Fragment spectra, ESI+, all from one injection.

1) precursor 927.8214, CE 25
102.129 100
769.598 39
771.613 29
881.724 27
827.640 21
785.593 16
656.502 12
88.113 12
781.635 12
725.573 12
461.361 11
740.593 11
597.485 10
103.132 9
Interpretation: Low-mass fragments fit 102.129 C6H16N+, 88.113 C5H14N+. The spectrum may be mixed. Eluted at 959 s.

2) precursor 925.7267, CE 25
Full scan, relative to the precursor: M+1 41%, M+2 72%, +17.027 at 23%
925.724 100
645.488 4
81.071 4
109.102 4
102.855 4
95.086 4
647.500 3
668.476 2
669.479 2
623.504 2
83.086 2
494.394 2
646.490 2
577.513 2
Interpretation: Low-mass fragments fit 109.102 C8H13+, 95.086 C7H11+, 81.071 C6H9+. Eluted at 957 s.

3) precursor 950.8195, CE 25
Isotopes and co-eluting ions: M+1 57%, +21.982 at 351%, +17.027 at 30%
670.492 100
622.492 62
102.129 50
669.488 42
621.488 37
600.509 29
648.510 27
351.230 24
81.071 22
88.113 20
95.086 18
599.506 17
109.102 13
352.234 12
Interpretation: Tentative composition C59H109NNaO6+. Another ion of the same compound would help confirm this. Eluted at 950 s.

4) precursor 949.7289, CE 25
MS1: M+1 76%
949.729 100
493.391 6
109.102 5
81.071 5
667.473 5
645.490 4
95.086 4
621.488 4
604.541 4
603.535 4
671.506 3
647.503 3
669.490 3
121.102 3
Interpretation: Tentative composition C61H98NaO6+. Eluted at 956 s.

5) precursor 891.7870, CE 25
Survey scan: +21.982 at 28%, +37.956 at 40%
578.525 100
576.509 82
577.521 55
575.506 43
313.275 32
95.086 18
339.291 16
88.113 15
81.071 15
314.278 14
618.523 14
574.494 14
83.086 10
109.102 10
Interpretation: The ion is C55H104NO7+. What was isolated is the M+1 isotope of that ion. Eluted at 958 s.

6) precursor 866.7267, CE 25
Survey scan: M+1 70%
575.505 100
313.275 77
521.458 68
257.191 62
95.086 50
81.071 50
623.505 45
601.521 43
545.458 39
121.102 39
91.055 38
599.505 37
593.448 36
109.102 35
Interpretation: The ion is C55H96NO6+. Class: Glycerolipids. (p = 0.95). Eluted at 952 s.

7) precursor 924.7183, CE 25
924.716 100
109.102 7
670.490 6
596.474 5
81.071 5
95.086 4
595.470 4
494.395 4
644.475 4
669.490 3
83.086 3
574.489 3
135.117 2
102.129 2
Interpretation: Tentative composition C59H96NaO6+. The spectrum may be mixed. Eluted at 949 s.

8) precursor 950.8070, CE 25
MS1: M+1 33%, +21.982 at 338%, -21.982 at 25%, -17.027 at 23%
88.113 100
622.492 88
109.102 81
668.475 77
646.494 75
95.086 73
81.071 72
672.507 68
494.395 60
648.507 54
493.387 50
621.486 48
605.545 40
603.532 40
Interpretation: Fragment formulas: 646.494 C35H68NO9+, 622.492 C33H68NO9+, 109.102 C8H13+. Tentative composition C57H108NO9+. (p = 0.56). Eluted at 958 s.

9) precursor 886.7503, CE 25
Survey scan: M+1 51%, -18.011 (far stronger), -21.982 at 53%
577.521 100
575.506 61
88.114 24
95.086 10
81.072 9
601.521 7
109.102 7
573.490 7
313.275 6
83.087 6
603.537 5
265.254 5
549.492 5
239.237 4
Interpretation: Tentative composition C55H100NO7+. Eluted at 954 s.

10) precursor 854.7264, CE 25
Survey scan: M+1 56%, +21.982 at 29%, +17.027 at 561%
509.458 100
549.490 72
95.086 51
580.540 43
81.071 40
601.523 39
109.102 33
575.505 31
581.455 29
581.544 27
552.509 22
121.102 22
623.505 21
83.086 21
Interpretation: The ion is C54H96NO6+. (p = 0.95). Eluted at 955 s.

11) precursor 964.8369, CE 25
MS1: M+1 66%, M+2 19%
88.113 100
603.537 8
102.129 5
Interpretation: Low-mass fragments fit 102.129 C6H16N+, 88.113 C5H14N+. Eluted at 952 s.

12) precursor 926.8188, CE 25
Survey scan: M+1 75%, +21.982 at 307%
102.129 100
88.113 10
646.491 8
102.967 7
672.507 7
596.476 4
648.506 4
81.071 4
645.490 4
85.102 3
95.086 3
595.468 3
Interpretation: Tentative composition C59H108NO6+. Class: Glycerolipids. This scan alone may not settle the call. (p = 0.85). Eluted at 958 s.

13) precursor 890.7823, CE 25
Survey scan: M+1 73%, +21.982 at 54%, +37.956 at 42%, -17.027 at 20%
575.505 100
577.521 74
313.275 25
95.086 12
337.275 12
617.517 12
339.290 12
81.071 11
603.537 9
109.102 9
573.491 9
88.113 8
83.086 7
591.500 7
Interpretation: The ion is C55H104NO7+. Eluted at 957 s.

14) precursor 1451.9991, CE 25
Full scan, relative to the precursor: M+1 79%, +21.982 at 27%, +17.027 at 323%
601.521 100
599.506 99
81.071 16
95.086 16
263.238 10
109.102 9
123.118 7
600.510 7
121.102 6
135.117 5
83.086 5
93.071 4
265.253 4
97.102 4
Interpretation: Assigned ions: 123.118 C9H15+, 109.102 C8H13+, 95.086 C7H11+, 81.071 C6H9+. The ion is C81H145O17P2+. Much of the strong signal is not assigned to this ion. Eluted at 952 s.

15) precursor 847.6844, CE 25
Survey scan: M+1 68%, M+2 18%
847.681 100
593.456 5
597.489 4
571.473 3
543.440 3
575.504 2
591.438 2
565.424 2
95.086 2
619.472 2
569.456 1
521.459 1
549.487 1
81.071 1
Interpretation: Tentative composition C53H92NaO6+. Class: Glycerolipids. (p = 0.86). Eluted at 955 s.

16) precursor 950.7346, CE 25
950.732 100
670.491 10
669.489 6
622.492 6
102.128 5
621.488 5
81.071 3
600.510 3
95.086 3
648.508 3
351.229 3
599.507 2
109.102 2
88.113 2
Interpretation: The ion is C61H98NaO6+. What was isolated is the M+1 isotope of that ion. The spectrum may be mixed. Eluted at 950 s.

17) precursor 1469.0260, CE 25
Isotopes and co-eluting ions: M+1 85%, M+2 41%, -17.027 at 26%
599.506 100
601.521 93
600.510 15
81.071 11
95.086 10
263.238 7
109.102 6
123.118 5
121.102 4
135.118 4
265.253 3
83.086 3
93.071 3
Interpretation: The ion is C81H148NO17P2+. Much of the strong signal is not assigned to this ion. Eluted at 957 s.

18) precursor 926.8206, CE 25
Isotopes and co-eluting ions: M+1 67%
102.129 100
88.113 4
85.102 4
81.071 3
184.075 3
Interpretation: Tentative composition C59H108NO6+. Class: Glycerolipids. (p = 0.87). Eluted at 951 s.

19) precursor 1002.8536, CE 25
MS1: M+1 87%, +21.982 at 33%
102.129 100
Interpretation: The ion is C65H112NO6+. Class: Glycerolipids. This scan alone may not settle the call. (p = 0.96). Eluted at 957 s.

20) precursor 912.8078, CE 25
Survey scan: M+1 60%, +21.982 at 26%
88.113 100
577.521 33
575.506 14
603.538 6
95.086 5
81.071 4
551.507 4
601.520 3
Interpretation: Tentative composition C58H106NO6+. Class: Glycerolipids. This scan alone may not settle the call. (p = 0.87). Eluted at 959 s.

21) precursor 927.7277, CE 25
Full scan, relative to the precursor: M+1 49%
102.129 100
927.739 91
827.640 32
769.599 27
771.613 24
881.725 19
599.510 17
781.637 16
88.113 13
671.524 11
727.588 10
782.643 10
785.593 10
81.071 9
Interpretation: Losses from the precursor: CH2O2 to 881.725. Low-mass fragments fit 102.129 C6H16N+, 88.113 C5H14N+, 81.071 C6H9+. Eluted at 955 s.

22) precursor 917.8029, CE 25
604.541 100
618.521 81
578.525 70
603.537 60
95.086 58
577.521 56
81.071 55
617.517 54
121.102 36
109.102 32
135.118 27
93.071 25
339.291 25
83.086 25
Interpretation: Tentative composition C57H106NO7+. What was isolated is the M+1 isotope of that ion. (p = 0.79). Eluted at 947 s.

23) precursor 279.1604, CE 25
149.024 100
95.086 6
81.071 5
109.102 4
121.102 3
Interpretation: Ion C16H23O4+, likely [M+H]+ of C16H22O4; structure open. Class: Benzene and substituted derivatives. (p = 0.97). Eluted at 949 s.
Chance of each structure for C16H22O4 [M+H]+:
- Dibutyl phthalate, CCCCOC(=O)c1ccccc1C(=O)OCCCC 0.30
- Diisobutyl phthalate, CC(C)COC(=O)c1ccccc1C(=O)OCC(C)C 0.07
- MEHP, CCCCC(CC)COC(=O)c1ccccc1C(=O)O 0.05
- other 0.58

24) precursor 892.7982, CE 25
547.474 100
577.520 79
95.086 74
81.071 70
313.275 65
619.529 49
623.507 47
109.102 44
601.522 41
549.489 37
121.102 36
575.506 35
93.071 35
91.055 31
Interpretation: The ion is C55H106NO7+. Class: Glycerolipids. This scan alone may not settle the call. (p = 0.95) The spectrum may be mixed. Eluted at 958 s.

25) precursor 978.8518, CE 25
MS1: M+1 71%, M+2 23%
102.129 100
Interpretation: Tentative composition C63H112NO6+. (p = 0.84). Eluted at 952 s.

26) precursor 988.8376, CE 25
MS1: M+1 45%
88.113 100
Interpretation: Tentative composition C64H110NO6+. This scan alone may not settle the call. (p = 0.79). Eluted at 953 s.

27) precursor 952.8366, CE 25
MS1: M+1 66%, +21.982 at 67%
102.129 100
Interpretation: Tentative composition C61H110NO6+. (p = 0.69). Eluted at 953 s.

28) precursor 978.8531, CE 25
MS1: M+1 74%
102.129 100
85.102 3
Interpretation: Tentative composition C63H112NO6+. (p = 0.84). Eluted at 960 s.

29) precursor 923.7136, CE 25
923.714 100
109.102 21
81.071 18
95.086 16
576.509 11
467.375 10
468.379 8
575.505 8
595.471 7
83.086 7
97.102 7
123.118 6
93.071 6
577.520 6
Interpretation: Ion C59H96NaO6+, likely [M+Na]+ of C59H96O6; structure open. This scan alone may not settle the call. (p = 0.87) The spectrum may be mixed. Eluted at 952 s.

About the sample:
MS platform: Thermo Q Exactive Plus Orbitrap
Run type: pooled QC
Method: positive mode, reversed phase C18
Run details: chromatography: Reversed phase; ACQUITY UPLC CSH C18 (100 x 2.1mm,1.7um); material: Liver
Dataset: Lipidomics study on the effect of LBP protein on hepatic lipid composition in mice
